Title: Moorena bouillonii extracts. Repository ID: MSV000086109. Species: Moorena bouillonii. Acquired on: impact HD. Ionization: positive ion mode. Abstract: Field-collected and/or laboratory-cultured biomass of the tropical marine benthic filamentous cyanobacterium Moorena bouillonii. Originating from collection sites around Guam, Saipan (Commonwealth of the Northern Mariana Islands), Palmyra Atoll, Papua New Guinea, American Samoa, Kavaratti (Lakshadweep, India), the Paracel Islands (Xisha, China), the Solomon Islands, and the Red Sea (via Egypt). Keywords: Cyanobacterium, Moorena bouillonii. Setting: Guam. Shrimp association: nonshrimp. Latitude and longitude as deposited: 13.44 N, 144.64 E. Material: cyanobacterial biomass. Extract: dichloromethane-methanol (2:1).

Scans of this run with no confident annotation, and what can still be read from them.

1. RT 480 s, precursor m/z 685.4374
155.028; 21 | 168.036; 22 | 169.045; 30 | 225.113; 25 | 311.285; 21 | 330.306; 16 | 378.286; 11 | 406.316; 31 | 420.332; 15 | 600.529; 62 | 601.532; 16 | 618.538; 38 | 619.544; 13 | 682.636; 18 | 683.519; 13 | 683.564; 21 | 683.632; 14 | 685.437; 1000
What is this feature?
The ion is C42H63NaO4P+. This ion alone may not settle the call.

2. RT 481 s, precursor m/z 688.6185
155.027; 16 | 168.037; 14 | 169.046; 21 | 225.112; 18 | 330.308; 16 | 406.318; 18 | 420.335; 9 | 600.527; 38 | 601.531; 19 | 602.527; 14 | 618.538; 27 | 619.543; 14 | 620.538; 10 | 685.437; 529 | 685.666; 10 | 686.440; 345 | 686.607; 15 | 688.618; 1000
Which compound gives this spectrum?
Likely inorganic or metal-containing ion. This scan alone may not settle the call. Estimated probability 0.77.

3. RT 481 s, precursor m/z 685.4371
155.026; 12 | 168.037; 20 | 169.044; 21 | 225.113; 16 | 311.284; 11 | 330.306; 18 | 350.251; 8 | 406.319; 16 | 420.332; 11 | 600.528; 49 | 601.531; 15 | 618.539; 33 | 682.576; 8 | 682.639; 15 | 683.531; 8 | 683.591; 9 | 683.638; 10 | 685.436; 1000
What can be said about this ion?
The ion is C42H63NaO4P+. This ion alone may not settle the call.

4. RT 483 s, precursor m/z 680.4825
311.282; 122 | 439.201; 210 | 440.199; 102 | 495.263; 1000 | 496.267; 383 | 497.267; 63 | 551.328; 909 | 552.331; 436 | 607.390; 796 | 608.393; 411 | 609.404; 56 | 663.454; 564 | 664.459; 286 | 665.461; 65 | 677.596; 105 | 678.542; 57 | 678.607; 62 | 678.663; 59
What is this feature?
Ion formula probably C42H67NO4P+.

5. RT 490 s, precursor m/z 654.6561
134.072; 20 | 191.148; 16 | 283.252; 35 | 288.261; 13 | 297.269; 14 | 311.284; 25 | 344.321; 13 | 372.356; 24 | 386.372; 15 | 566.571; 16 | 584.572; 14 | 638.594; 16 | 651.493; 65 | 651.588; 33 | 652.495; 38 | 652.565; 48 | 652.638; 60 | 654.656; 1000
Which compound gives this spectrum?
Low-mass fragments fit 134.072 C7H8N3+.

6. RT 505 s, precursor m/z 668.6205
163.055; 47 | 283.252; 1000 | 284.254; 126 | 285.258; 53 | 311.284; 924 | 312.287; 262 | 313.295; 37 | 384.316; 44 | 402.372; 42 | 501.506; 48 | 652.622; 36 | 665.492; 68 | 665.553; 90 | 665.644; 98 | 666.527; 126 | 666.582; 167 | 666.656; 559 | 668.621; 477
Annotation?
Ion formula probably C41H82NO5+. The call may need more than this one scan.

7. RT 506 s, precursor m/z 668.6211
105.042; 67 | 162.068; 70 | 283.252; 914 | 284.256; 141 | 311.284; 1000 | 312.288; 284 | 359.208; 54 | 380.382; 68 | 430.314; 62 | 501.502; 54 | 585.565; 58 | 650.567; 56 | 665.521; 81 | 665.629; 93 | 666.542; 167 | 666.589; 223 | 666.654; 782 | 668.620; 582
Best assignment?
Ion formula probably C41H82NO5+. The call may need more than this one scan.

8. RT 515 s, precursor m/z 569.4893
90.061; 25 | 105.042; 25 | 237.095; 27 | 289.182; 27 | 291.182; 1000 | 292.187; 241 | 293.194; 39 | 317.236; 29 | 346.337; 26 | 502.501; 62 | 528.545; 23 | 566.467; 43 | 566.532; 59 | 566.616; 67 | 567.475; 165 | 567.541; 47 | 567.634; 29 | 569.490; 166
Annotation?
Tentative formulas, best first: C33H65N2O5+ (30% of fragment height).

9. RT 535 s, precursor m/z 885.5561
473.231; 8 | 515.242; 24 | 516.227; 7 C33H30N3O3+ | 547.268; 16 | 575.263; 74 C35H35N4O4+ | 576.272; 24 | 591.263; 15 C37H37NO6+• | 592.264; 10 | 593.269; 7 | 609.269; 15 C35H37N4O6+ | 825.533; 31 C53H69N4O4+ (C2H4O2 lost) | 826.523; 11 | 827.544; 10 C53H71N4O4+ (C2H2O2 lost) | 869.573; 11 | 870.560; 7 | 883.541; 8 | 883.696; 8 | 885.555; 1000 precursor
What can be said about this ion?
Ion formula probably C55H73N4O6+. The call may need more than this one scan. Estimated probability 0.59.

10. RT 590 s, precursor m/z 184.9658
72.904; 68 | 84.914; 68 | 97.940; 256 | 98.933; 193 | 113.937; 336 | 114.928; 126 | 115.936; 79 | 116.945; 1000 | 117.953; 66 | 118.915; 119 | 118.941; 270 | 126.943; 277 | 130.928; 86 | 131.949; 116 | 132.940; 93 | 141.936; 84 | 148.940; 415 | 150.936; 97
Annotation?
Likely inorganic or metal-containing ion. Estimated probability 0.80.

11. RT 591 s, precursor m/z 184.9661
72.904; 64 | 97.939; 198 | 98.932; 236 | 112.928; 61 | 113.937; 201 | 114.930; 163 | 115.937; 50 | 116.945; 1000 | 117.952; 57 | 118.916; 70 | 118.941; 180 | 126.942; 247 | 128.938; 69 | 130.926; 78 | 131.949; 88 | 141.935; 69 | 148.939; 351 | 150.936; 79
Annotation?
Likely inorganic or metal-containing ion. Estimated probability 0.80.

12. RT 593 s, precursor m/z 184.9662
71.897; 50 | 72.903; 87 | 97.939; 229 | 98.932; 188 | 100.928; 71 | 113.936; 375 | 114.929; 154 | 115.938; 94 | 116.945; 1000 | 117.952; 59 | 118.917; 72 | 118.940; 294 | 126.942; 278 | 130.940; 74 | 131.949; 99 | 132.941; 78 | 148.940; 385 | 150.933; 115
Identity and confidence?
Likely inorganic or metal-containing ion. Estimated probability 0.80.

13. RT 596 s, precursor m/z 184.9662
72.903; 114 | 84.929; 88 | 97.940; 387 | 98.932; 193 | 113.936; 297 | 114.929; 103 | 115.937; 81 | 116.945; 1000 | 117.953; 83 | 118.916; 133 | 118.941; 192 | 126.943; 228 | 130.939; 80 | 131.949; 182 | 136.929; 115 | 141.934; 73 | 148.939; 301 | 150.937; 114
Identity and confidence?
Likely inorganic or metal-containing ion. Estimated probability 0.80.
